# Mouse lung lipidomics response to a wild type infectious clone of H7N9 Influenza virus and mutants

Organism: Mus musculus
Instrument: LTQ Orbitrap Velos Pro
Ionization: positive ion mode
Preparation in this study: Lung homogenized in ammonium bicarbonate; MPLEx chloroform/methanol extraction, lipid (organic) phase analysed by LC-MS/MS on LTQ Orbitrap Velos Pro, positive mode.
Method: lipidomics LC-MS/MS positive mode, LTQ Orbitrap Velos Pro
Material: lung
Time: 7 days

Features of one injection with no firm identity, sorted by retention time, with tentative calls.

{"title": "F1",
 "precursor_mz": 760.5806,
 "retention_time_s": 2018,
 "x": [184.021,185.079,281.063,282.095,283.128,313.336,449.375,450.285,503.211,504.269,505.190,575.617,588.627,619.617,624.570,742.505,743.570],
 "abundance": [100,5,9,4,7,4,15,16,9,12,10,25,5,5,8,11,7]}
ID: Ion formula probably C42H83NO8P+.

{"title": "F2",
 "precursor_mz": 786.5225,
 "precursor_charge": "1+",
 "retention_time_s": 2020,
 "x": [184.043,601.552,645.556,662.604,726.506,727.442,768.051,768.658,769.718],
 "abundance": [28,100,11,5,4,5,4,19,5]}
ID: Ion formula probably C42H77NO10P+. (p = 0.52).
Peak formulas, by exact mass: 726.506 C40H73NO8P+ (C2H4O2 lost) | 601.552 C40H73O3+ (C2H4NO7P lost)

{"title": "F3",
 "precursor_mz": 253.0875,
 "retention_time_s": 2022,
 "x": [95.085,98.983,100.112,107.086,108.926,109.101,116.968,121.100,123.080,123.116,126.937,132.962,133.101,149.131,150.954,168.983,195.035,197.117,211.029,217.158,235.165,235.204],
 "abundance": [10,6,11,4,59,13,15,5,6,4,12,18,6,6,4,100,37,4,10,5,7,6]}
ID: By mass alone: 149.131 C11H17+, 133.101 C10H13+, 123.080 C8H11O+, 109.101 C8H13+, 95.085 C7H11+. Formula: undetermined. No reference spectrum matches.

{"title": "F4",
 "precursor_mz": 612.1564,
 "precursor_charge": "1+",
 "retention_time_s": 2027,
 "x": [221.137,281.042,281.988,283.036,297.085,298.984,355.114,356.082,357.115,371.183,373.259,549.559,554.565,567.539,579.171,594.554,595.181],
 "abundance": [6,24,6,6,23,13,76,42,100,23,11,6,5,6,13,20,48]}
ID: Reads as siloxane background ion. This scan alone may not settle the call. (p = 0.93)

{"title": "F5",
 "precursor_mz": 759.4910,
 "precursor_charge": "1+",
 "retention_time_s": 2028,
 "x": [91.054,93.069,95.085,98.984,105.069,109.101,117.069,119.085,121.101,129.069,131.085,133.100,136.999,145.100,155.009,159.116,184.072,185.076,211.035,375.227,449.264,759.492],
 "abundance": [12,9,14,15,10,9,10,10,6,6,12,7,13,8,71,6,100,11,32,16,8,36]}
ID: By mass alone: 159.116 C12H15+, 145.100 C11H13+, 133.100 C10H13+, 131.085 C10H11+, 129.069 C10H9+, 121.101 C9H13+, 119.085 C9H11+, 117.069 C9H9+, 109.101 C8H13+, 105.069 C8H9+, 95.085 C7H11+, 93.069 C7H9+, 91.054 C7H7+. Formula candidates: C44H72O8P+ (score 0.48, explains 96%). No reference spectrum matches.

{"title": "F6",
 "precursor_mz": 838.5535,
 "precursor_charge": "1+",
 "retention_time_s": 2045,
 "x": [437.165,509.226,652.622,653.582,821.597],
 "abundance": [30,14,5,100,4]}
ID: Ion formula probably C46H81NO10P+.
Peak formulas, by exact mass: 653.582 C44H77O3+ (C2H4NO7P lost) | 509.226 C26H38O8P+

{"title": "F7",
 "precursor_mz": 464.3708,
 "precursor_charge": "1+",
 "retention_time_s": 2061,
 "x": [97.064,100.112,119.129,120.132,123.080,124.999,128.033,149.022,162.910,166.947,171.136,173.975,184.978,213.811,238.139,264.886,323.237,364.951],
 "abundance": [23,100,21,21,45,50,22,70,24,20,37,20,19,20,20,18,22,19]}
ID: Composition C28H50NO4+; not identified further.

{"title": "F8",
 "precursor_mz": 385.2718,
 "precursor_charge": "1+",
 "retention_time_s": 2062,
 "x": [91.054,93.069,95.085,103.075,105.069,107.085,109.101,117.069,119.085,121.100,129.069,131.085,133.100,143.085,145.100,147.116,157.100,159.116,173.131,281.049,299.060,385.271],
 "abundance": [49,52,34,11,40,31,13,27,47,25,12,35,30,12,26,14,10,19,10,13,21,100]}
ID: By mass alone: 173.131 C13H17+, 159.116 C12H15+, 157.100 C12H13+, 147.116 C11H15+, 145.100 C11H13+, 143.085 C11H11+, 133.100 C10H13+, 131.085 C10H11+, 129.069 C10H9+, 121.100 C9H13+, 119.085 C9H11+, 117.069 C9H9+, 109.101 C8H13+, 107.085 C8H11+, 105.069 C8H9+, 103.075 C5H11O2+, 95.085 C7H11+, 93.069 C7H9+, 91.054 C7H7+. Commonly read as 91.054 (benzyl or tropylium), though other structures fit. Formula: undetermined. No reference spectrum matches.

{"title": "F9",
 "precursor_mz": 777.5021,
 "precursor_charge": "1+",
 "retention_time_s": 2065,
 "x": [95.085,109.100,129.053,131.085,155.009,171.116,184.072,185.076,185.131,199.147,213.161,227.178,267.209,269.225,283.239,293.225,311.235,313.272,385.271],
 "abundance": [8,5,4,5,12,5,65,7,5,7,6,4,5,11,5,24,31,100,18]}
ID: By mass alone: 171.116 C13H15+, 95.085 C7H11+. Formula: undetermined. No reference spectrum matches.

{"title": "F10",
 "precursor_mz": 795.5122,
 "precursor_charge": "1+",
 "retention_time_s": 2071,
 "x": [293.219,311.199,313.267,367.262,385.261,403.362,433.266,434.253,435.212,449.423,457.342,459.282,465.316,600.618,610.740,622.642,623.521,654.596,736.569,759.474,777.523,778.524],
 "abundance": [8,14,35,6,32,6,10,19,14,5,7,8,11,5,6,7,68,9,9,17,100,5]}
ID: Composition C44H76O10P+; not identified further. This scan alone may not settle the call.

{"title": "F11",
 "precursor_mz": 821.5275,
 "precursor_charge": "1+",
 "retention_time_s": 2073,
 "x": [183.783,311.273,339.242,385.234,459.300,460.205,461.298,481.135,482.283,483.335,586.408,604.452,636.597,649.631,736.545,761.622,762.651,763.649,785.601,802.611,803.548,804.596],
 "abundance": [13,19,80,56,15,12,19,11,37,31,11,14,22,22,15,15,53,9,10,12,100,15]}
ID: Ion formula probably C46H78O10P+. This scan alone may not settle the call.

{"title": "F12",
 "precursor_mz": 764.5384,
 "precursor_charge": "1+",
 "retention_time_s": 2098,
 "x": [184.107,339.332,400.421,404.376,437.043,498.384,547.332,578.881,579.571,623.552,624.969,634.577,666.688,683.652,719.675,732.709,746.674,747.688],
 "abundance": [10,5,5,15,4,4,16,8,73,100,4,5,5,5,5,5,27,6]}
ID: Ion formula probably C40H79NO10P+.

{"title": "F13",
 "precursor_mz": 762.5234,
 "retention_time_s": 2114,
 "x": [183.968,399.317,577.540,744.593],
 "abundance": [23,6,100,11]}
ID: Ion formula probably C40H77NO10P+. This scan alone may not settle the call. (p = 0.78)

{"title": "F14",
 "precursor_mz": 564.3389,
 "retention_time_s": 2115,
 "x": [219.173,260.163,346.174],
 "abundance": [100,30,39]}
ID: Formula candidates: C33H46N3O5+ (score 0.38, explains 100%). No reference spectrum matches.

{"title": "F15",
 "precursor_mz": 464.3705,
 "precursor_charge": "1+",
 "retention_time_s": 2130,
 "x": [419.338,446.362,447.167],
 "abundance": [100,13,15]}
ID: Ion formula probably C28H50NO4+. (p = 0.72).
Peak formulas, by exact mass: 446.362 C28H48NO3+ (H2O lost) | 419.338 C26H45NO3+•

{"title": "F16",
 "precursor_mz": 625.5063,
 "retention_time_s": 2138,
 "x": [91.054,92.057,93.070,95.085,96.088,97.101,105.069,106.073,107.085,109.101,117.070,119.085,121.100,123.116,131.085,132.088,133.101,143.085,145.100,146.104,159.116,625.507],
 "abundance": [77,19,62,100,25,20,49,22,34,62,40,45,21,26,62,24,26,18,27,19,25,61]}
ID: Ion formula probably C41H67O4+.

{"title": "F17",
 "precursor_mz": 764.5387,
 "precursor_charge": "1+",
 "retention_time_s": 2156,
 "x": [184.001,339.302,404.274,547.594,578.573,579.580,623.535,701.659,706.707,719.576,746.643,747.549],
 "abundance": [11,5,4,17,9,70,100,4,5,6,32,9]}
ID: Ion formula probably C40H79NO10P+.

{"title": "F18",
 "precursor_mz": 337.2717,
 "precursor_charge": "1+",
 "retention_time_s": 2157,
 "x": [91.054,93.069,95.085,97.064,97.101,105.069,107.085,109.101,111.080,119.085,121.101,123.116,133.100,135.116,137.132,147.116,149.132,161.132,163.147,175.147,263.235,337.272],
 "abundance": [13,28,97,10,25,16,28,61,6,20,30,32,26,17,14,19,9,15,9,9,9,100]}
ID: Likely the lipid MG 18:2 (C21H38O4, [M+H-H2O]+). (p = 0.72).
Peak formulas, by exact mass: 337.272 C21H37O3+ (precursor) | 263.235 C18H31O+ (C3H6O2 lost) | 175.147 C13H19+ (C8H18O3 lost) | 163.147 C12H19+ (C9H18O3 lost) | 161.132 C12H17+ (C9H20O3 lost) | 149.132 C11H17+ (C10H20O3 lost) | 147.116 C11H15+ (C10H22O3 lost) | 137.132 C10H17+ | 135.116 C10H15+ | 133.100 C10H13+ | 123.116 C9H15+ | 121.101 C9H13+ | 119.085 C9H11+ | 111.080 C7H11O+ | 109.101 C8H13+ | 107.085 C8H11+ | 105.069 C8H9+ | 97.101 C7H13+ | 97.064 C6H9O+ | 95.085 C7H11+ | 93.069 C7H9+ | 91.054 C7H7+

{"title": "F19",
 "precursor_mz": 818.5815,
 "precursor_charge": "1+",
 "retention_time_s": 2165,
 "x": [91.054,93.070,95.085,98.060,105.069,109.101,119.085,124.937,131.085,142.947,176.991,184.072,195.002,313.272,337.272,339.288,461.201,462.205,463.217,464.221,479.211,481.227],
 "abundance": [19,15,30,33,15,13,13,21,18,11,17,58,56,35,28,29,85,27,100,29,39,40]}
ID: By mass alone: 131.085 C10H11+, 119.085 C9H11+, 109.101 C8H13+, 105.069 C8H9+, 98.060 C5H8NO+, 95.085 C7H11+, 93.070 C7H9+, 91.054 C7H7+. Commonly read as 91.054 (benzyl or tropylium), though other structures fit. Formula: undetermined. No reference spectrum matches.

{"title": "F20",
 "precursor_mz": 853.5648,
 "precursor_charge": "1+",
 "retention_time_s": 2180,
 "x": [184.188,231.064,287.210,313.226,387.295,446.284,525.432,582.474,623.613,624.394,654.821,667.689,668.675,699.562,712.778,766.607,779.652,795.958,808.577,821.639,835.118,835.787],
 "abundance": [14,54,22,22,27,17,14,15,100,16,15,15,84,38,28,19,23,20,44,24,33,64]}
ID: Ion formula probably C46H82N2O10P+.

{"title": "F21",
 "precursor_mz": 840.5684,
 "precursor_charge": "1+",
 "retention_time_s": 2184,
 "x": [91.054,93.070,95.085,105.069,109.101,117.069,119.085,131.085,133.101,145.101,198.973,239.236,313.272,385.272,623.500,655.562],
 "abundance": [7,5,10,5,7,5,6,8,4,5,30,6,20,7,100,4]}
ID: Ion formula probably C46H83NO10P+. (p = 0.66).
Peak formulas, by exact mass: 655.562 C43H75O4+ (C3H8NO6P lost) | 385.272 C25H37O3+ | 313.272 C19H37O3+ | 239.236 C16H31O+ | 145.101 C11H13+ | 133.101 C10H13+ | 131.085 C10H11+ | 119.085 C9H11+ | 117.069 C9H9+ | 109.101 C8H13+ | 105.069 C8H9+ | 95.085 C7H11+ | 93.070 C7H9+ | 91.054 C7H7+

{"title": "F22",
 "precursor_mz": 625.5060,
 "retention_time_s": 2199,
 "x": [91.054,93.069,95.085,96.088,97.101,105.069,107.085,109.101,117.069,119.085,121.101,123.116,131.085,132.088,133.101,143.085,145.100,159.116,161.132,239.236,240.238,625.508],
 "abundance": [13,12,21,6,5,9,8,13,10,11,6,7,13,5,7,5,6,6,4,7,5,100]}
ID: By mass alone: 161.132 C12H17+, 159.116 C12H15+, 145.100 C11H13+, 143.085 C11H11+, 133.101 C10H13+, 131.085 C10H11+, 123.116 C9H15+, 121.101 C9H13+, 119.085 C9H11+, 117.069 C9H9+, 109.101 C8H13+, 107.085 C8H11+, 105.069 C8H9+, 97.101 C7H13+, 95.085 C7H11+, 93.069 C7H9+, 91.054 C7H7+. Commonly read as 91.054 (benzyl or tropylium), though other structures fit. Formula: undetermined. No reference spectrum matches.
